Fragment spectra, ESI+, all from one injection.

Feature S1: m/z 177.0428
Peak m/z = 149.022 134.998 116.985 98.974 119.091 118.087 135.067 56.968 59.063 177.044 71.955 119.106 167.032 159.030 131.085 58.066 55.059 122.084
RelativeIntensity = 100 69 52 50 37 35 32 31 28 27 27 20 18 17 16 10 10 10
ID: Small ions: 58.066 C3H8N+. Retention 7 s.

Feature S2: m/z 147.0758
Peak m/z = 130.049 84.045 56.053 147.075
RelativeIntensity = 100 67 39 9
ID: Losses from the precursor: NH3 to 130.049. Peaks explained: 130.049 C5H8NO3+, 84.045 C4H6NO+. Tentatively Glutamine, NC(=O)CCC(N)C(=O)O or a related isomer (C5H10N2O3, [M+H]+). (p = 0.52). Retention 22 s.
Chance of each structure for C5H10N2O3 [M+H]+: Glutamine, NC(=O)CCC(N)C(=O)O, p=0.41; something else, p=0.59

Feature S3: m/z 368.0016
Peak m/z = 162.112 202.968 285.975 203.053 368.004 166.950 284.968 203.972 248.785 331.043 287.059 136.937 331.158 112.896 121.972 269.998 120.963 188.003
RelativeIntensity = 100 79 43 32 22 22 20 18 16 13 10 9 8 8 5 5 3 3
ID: Reads as inorganic or metal-containing ion. A better scan would help confirm this. (p = 0.68). Retention 22 s.

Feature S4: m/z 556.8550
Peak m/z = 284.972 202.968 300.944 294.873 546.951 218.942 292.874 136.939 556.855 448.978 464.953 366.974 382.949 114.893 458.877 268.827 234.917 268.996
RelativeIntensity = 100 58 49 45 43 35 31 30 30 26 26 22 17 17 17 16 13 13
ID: Reads as inorganic or metal-containing ion. (p = 0.80). Retention 24 s.

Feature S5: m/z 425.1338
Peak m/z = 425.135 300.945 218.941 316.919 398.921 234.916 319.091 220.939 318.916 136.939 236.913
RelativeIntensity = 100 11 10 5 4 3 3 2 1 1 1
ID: Best ion formula, uncertain: C22H26KO6+. This ion alone may not settle the call. Retention 27 s.

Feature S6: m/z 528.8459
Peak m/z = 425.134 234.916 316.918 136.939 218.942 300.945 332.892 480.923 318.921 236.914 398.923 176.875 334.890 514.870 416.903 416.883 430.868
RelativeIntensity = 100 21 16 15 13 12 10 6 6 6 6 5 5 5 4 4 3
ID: Reads as inorganic or metal-containing ion. (p = 0.80). Retention 28 s.

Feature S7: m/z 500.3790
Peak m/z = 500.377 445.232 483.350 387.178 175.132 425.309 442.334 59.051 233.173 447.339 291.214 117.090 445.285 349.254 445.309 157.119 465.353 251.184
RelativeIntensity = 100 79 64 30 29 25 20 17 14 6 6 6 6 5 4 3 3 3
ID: Best ion formula, uncertain: C24H54NO9+. A better scan would help confirm this. Retention 33 s.

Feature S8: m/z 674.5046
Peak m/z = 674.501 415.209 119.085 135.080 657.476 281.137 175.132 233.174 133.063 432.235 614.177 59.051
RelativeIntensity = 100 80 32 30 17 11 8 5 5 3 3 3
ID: Losses from the precursor: NH3 to 657.476. Small ions: 119.085 C9H11+. Ranked ion formulas (unconfirmed): C39H68N3O6+ 0.21. Retention 46 s.

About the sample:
Organism: Homo sapiens
Material: plasma
Study: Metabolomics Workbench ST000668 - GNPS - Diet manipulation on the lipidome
